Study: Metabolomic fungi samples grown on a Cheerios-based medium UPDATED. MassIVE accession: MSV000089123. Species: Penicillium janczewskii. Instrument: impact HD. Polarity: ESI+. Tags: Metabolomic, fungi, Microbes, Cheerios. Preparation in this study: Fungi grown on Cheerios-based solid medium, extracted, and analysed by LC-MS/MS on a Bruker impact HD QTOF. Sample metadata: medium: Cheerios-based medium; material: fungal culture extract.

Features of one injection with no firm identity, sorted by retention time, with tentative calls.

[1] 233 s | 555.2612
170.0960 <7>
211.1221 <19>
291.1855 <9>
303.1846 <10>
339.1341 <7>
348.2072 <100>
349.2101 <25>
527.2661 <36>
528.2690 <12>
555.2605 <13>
Losses from the precursor: CO to 527.2661. Small ions: 170.0960 C12H12N+.

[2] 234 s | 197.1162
95.0478 <11> "C6H7O+"
119.0825 <11>
121.0636 <7> "C8H9O+ (loss of C3H8O2)"
123.0788 <15>
125.0587 <12> "C7H9O2+ (loss of C4H8O)"
151.1101 <7>
167.0694 <100> "C9H11O3+ (loss of C2H6)"
168.0765 <64> "C9H12O3+•"
169.0801 <8>
197.1161 <65> "precursor"
Ion C11H17O3+, likely [M+H]+ of C11H16O3; structure open. (p = 0.81)

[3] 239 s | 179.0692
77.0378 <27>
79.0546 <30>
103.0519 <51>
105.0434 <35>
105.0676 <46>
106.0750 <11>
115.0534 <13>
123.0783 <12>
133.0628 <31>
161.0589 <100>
Tentative composition C10H11O3+. Possibly formed in the source.

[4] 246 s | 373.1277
275.0550 <15> "C14H11O6+ (loss of C6H10O)"
297.0742 <8> "C17H13O5+ (loss of C3H8O2)"
305.0653 <11> "C15H13O7+ (loss of C5H8)"
313.0704 <10> "C17H13O6+ (loss of C3H8O)"
325.0695 <19> "C18H13O6+ (loss of C2H8O)"
327.0855 <30> "C18H15O6+ (loss of C2H6O)"
327.1200 <10> "C19H19O5+ (loss of CH2O2)"
340.0945 <18> "C19H16O6+•"
355.1173 <41> "C20H19O6+ (loss of H2O)"
373.1287 <100> "precursor"
Tentative composition C20H21O7+. (p = 0.88).
Ranked candidates for C20H20O7 [M+H]+: isoherqueinone, COc1c(O)c2c3c(c1O)C(=O)C1(O)C(=C3C(C)=CC2=O)OC(C)C1(C)C: 0.14; not listed: 0.86

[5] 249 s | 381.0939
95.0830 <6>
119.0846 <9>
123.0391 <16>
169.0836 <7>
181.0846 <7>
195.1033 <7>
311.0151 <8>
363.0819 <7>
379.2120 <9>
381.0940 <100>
Tentative composition C19H18NaO7+.

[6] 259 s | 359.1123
261.0383 <30> "C13H9O6+ (loss of C6H10O)"
289.0346 <21> "C14H9O7+ (loss of C5H10)"
291.0492 <24> "C14H11O7+ (loss of C5H8)"
301.0699 <22> "C16H13O6+ (loss of C3H6O)"
303.0482 <36> "C15H11O7+ (loss of C4H8)"
311.0926 <48> "C18H15O5+ (loss of CH4O2)"
317.0646 <22> "C16H13O7+ (loss of C3H6)"
327.0849 <81> "C18H15O6+ (loss of CH4O)"
357.1332 <82>
359.1117 <100> "precursor"
Ion C19H19O7+, likely [M+H]+ of C19H18O7; structure open. (p = 0.91)

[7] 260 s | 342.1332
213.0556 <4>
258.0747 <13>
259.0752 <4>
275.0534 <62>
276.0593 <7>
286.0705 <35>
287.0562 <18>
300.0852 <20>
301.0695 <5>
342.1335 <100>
Reads as metal adduct ion. (p = 0.51)

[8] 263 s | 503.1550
181.0822 <4>
313.1060 <17> "C18H17O5+"
326.0743 <3>
327.0849 <27> "C18H15O6+"
328.0885 <7>
341.1014 <100> "C19H17O6+"
342.1075 <72> "C19H18O6+•"
343.1156 <75> "C19H19O6+"
344.1211 <15>
503.1551 <11> "precursor"
Tentative composition C25H27O11+. (p = 0.81)

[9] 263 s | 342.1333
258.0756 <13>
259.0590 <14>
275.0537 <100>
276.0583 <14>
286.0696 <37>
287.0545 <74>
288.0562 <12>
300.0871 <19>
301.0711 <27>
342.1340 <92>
Reads as metal adduct ion. (p = 0.51)

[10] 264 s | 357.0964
255.0278 <36>
269.0439 <23> "C15H9O5+ (loss of C4H8O2)"
274.0466 <86> "C14H10O6+•"
283.0955 <16> "C17H15O4+ (loss of C2H2O3)"
289.0698 <86> "C15H13O6+ (loss of C4H4O)"
290.0737 <16>
311.0910 <100> "C18H15O5+ (loss of CH2O2)"
312.0943 <21>
339.0853 <36> "C19H15O6+ (loss of H2O)"
357.0964 <47> "precursor"
Ion C19H17O7+, likely [M+H]+ of C19H16O7; structure open. (p = 0.83)

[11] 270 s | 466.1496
126.0534 <57>
295.0948 <11> "C18H15O4+"
323.0901 <19> "C19H15O5+"
337.1077 <32> "C20H17O5+"
338.1082 <10>
341.1020 <14> "C19H17O6+"
420.1430 <100> "C24H22NO6+ (loss of CH2O2)"
421.1481 <33>
448.1393 <29> "C25H22NO7+ (loss of H2O)"
449.1413 <8>
Ion C25H24NO8+, likely [M+H]+ of C25H23NO8; structure open. (p = 0.78)

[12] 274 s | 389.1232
285.1105 <5> "C17H17O4+"
311.0910 <100> "C18H15O5+ (loss of C2H6O3)"
312.0939 <18>
313.0985 <3>
339.0867 <6> "C19H15O6+ (loss of CH6O2)"
357.0970 <31> "C19H17O7+ (loss of CH4O)"
358.0999 <7>
Ion C20H21O8+, likely [M+H]+ of C20H20O8; structure open. (p = 0.87)

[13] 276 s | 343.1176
257.0442 <74> "C14H9O5+ (loss of C5H10O)"
258.0474 <15>
271.0599 <25> "C15H11O5+ (loss of C4H8O)"
287.0542 <17> "C15H11O6+ (loss of C4H8)"
313.1071 <100> "C18H17O5+ (loss of CH2O)"
314.1096 <21>
326.0782 <98>
327.0823 <23>
341.1023 <51>
343.1172 <38> "precursor"
Ion C19H19O6+, likely [M+H]+ of C19H18O6; structure open. (p = 0.80).
Ranked candidates for C19H18O6 [M+H]+: 1,4,6-Trihydroxy-5-methoxy-7-prenylxanthone, COc1c(O)c(CC=C(C)C)cc2c(=O)c3c(O)ccc(O)c3oc12: 0.21; COc1cc(O)c2c(=O)c3c(CC=C(C)C)cc(O)c(O)c3oc2c1: 0.05; 2,3,5-trimethoxy-1-prop-2-enoxyxanthen-9-one, C=CCOc1c(OC)c(OC)cc2oc3c(OC)cccc3c(=O)c12: 0.05; not listed: 0.69

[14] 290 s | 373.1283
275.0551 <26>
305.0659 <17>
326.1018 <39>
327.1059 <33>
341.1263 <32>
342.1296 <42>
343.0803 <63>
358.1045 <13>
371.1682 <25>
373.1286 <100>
Ion formula C20H21O7+; adduct and structure open. This scan alone may not settle the call.

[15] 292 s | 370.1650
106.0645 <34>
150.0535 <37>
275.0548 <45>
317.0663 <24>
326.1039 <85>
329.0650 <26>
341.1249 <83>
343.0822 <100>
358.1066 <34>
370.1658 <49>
Tentative composition C21H24NO5+. This scan alone may not settle the call. Much of the strong signal is not assigned to this ion.

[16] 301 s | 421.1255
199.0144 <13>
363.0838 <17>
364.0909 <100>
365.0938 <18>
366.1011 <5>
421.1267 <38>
Tentatively COc1cc(C=C2Oc3c(ccc(OCC(C)=O)c3C)C2=O)cc(OC)c1OC (C22H22O7, [M+Na]+). (p = 0.55).
Ranked candidates for C22H22O7 [M+Na]+: COc1cc(C=C2Oc3c(ccc(OCC(C)=O)c3C)C2=O)cc(OC)c1OC: 0.55; not listed: 0.45

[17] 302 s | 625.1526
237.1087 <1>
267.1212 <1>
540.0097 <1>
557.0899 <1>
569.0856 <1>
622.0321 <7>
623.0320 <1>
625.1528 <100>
Losses from the precursor: C4H8 to 569.0856, C5H8 to 557.0899.

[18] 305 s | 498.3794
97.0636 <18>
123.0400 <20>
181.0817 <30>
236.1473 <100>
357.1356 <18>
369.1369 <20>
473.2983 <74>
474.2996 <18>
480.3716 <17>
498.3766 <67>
Tentative composition C28H52NO6+.

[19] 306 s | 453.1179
161.0582 <6> "C10H9O2+"
179.0687 <18> "C10H11O3+"
259.0590 <6> "C14H11O5+"
275.0542 <81> "C14H11O6+"
276.0584 <13>
287.0544 <100> "C15H11O6+"
288.0571 <17>
Tentative composition C24H21O9+. (p = 0.74)

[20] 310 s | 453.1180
161.0585 <5> "C10H9O2+"
179.0687 <18> "C10H11O3+"
259.0590 <7> "C14H11O5+"
275.0545 <88> "C14H11O6+"
276.0566 <13>
287.0545 <100> "C15H11O6+"
288.0558 <17>
450.2917 <16>
451.2925 <6>
453.1207 <4> "precursor"
Tentative composition C24H21O9+. (p = 0.74)

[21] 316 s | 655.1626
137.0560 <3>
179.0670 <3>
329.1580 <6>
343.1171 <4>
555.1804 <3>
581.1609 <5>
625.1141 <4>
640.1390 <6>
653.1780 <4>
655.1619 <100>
Losses from the precursor: C2H2O3 to 581.1609.

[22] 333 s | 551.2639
245.0436 <70> "C13H9O5+"
246.0478 <9>
273.0389 <100> "C14H9O6+"
274.0421 <14>
275.0537 <35> "C14H11O6+"
285.0748 <10> "C16H13O5+"
373.1283 <45> "C20H21O7+"
374.1315 <11>
533.2533 <13> "C32H37O7+ (loss of H2O)"
551.2666 <18> "precursor"
Tentative composition C32H39O8+. (p = 0.51)

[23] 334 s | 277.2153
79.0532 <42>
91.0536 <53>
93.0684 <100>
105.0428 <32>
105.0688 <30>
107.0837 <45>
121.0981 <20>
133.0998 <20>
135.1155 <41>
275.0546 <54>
Small ions: 91.0536 C7H7+. Often a marker: 91.0536 (benzyl or tropylium); isomers are possible.

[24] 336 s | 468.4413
102.0908 <18> "C5H12NO+"
123.0421 <11>
123.1145 <11>
209.0798 <8>
311.2932 <80> "C20H39O2+"
312.2987 <17>
328.3246 <17>
368.3505 <100> "C23H46NO2+"
369.3543 <23>
468.4433 <31> "precursor"
Ion formula C29H58NO3+; adduct and structure open. This scan alone may not settle the call. (p = 0.90)

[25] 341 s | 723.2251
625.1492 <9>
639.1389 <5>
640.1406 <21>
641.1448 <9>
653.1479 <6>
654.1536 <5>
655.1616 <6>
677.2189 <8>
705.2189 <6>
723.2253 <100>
Losses from the precursor: CH2O2 to 677.2189, C5H8 to 655.1616. Ranked ion formulas (unconfirmed): C32H39N2O17+ (score 0.29, explains 94%).

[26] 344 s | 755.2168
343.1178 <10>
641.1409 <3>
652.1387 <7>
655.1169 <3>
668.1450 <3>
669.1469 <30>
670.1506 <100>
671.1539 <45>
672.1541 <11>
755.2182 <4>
Ranked ion formulas (unconfirmed): C32H39N2O19+ (score 0.10, explains 100%).

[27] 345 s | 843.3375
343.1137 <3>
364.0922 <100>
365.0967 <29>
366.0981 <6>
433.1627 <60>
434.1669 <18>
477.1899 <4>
Tentative composition C48H52NaO12+. (p = 0.78)

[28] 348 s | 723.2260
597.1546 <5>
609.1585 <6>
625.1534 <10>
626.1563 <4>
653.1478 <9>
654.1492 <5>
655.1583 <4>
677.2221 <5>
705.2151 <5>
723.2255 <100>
Losses from the precursor: H2O to 705.2151, CH2O2 to 677.2221, C5H8 to 655.1583.

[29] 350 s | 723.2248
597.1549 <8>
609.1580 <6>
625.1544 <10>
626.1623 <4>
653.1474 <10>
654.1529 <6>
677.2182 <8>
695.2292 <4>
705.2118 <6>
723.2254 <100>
Losses from the precursor: H2O to 705.2118, CO to 695.2292, CH2O2 to 677.2182. Ranked ion formulas (unconfirmed): C32H39N2O17+ (score 0.30, explains 100%).

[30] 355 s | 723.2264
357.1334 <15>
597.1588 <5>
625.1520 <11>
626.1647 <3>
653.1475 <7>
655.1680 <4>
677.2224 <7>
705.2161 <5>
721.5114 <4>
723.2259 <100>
Losses from the precursor: H2O to 705.2161, CH2O2 to 677.2224. Ranked ion formulas (unconfirmed): C32H39N2O17+ (score 0.14, explains 88%).

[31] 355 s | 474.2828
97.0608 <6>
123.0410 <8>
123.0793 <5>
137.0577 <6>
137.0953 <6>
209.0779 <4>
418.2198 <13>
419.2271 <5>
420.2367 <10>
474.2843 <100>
Losses from the precursor: C4H8 to 418.2198.

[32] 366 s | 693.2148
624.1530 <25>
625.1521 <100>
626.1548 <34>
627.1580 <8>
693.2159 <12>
Losses from the precursor: C5H8 to 625.1521. Ranked ion formulas (unconfirmed): C31H37N2O16+ (score 0.14, explains 96%).

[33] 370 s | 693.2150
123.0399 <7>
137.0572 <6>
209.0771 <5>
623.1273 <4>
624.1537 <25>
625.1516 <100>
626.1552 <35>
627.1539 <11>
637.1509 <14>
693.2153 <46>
Losses from the precursor: C4H8 to 637.1509, C5H8 to 625.1516.

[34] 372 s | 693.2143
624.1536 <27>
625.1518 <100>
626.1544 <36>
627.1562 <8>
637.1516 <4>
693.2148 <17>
Losses from the precursor: C5H8 to 625.1518. Ranked ion formulas (unconfirmed): C31H37N2O16+ (score 0.16, explains 93%); C28H41N2O16S+ (score 0.10, explains 97%).
